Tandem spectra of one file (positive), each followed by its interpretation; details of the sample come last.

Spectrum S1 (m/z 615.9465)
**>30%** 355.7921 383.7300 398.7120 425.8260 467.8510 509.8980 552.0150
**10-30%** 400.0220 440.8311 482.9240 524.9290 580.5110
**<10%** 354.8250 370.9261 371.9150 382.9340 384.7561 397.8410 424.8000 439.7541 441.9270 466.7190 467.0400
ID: Reads as inorganic or metal-containing ion. (p = 0.65). tR 32.3 min.

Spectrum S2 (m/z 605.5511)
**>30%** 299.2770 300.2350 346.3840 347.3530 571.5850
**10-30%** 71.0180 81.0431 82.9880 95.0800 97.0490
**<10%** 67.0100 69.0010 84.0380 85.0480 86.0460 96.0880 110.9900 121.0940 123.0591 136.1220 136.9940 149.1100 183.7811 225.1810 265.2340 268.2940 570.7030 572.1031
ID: Ion formula probably C39H73O4+. A better scan would help confirm this. Some main peaks are unassigned, so the spectrum may be mixed. tR 32.3 min.

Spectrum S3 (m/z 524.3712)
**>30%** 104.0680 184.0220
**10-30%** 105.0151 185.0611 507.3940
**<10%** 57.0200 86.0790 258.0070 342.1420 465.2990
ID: Composition C26H55NO7P+; not identified further. A better scan would help confirm this. Some main peaks are unassigned, so the spectrum may be mixed. tR 32.3 min.

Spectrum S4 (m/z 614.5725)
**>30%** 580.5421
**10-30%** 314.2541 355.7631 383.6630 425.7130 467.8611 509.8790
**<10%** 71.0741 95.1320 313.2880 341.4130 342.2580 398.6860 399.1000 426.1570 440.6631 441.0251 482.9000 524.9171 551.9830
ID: Ion formula probably C37H76NO5+. tR 32.3 min.
Assigned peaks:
313.2880 C23H37+

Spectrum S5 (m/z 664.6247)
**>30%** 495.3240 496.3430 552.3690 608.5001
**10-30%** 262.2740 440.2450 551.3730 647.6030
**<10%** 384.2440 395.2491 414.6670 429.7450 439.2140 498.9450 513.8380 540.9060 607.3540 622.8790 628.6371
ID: Ion formula probably C42H82NO4+. This ion alone may not settle the call. Some main peaks are unassigned, so the spectrum may be mixed. tR 32.3 min.

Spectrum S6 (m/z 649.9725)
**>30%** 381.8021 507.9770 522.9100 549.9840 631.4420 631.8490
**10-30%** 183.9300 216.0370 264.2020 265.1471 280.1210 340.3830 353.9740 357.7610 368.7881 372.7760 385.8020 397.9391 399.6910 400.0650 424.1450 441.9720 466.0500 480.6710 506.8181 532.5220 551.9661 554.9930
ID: Reads as inorganic or metal-containing ion. (p = 0.65). tR 32.3 min.

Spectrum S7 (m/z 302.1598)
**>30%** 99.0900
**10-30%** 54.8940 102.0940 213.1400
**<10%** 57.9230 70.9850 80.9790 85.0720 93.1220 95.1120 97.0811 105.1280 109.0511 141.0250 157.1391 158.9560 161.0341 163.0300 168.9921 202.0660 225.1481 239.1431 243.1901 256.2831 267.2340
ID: Composition C14H24NO6+; not identified further. A better scan would help confirm this. tR 32.3 min.

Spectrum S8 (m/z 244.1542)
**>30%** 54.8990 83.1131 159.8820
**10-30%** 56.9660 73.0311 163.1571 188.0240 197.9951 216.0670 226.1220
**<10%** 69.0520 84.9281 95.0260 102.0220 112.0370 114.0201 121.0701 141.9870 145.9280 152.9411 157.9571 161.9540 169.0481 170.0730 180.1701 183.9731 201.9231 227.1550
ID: Ion formula probably C12H22NO4+. Some main peaks are unassigned, so the spectrum may be mixed. tR 32.3 min.

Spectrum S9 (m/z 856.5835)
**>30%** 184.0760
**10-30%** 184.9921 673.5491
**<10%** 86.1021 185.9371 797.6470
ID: C50H83NO8P+; most likely C50H82NO8P as [M+H]+. No structure assigned. (p = 0.75). tR 32.3 min.
Assigned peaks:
184.0760 C12H10NO+

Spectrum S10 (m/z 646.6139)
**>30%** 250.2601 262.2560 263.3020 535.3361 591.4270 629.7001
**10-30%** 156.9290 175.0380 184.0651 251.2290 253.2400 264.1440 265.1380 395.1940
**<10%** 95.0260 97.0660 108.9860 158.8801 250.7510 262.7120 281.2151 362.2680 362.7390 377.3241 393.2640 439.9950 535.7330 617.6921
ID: Ion formula probably C42H80NO3+. Some main peaks are unassigned, so the spectrum may be mixed. tR 32.3 min.

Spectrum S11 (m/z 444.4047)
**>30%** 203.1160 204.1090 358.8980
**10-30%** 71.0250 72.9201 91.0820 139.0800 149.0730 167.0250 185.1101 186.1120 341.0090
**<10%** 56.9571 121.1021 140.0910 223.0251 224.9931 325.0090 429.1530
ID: Ion formula probably C26H54NO4+. Some main peaks are unassigned, so the spectrum may be mixed. tR 32.3 min.

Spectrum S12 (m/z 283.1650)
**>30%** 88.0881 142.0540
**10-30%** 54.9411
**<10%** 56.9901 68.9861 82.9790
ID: Ion formula probably C14H23N2O4+. A better scan would help confirm this. Some main peaks are unassigned, so the spectrum may be mixed. tR 32.3 min.

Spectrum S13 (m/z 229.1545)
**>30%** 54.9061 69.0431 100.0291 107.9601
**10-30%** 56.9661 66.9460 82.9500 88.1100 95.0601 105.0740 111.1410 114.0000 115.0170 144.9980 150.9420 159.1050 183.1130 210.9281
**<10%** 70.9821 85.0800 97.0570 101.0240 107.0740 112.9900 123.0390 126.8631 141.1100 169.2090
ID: Ion formula probably C11H21N2O3+. A better scan would help confirm this. Some main peaks are unassigned, so the spectrum may be mixed. tR 32.3 min.

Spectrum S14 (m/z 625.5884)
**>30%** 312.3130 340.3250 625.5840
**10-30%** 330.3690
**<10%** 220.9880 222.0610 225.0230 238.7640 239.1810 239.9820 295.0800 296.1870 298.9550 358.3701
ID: Ion formula probably C38H77N2O4+. A better scan would help confirm this. tR 32.3 min.

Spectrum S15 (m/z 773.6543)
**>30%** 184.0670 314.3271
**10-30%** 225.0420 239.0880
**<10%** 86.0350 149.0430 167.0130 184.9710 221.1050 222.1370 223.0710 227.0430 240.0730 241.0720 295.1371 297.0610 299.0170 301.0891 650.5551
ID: Ion formula probably C44H90N2O6P+. tR 32.3 min.

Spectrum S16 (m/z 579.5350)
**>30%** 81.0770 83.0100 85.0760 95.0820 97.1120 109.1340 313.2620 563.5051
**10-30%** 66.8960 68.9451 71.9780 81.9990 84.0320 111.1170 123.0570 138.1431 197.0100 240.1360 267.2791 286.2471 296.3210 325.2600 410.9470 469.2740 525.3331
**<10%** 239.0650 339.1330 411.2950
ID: Ion formula probably C37H71O4+. Some main peaks are unassigned, so the spectrum may be mixed. tR 32.3 min.

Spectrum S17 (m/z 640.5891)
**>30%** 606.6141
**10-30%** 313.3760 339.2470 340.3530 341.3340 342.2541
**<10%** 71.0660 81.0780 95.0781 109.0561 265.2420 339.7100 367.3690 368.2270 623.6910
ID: Ion formula probably C39H78NO5+. A better scan would help confirm this. Some main peaks are unassigned, so the spectrum may be mixed. tR 32.3 min.

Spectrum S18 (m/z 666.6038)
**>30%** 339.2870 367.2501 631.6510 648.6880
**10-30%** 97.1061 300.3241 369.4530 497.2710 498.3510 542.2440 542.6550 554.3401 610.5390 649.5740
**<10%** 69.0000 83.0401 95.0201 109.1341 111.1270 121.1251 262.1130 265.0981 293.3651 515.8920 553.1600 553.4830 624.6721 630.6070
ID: Ion formula probably C41H80NO5+. Some main peaks are unassigned, so the spectrum may be mixed. tR 32.4 min.

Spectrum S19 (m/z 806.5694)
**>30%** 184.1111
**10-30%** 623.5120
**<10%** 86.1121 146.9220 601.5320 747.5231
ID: Ion formula probably C46H81NO8P+. A better scan would help confirm this. (p = 0.67). tR 32.4 min.
Assigned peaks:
184.1111 C13H14N+

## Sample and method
Organism: Homo sapiens
Mass spectrometer: Orbitrap Eclipse
Material: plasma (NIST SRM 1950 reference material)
Method: MS/MS in quadrupole linear ion trap
Project: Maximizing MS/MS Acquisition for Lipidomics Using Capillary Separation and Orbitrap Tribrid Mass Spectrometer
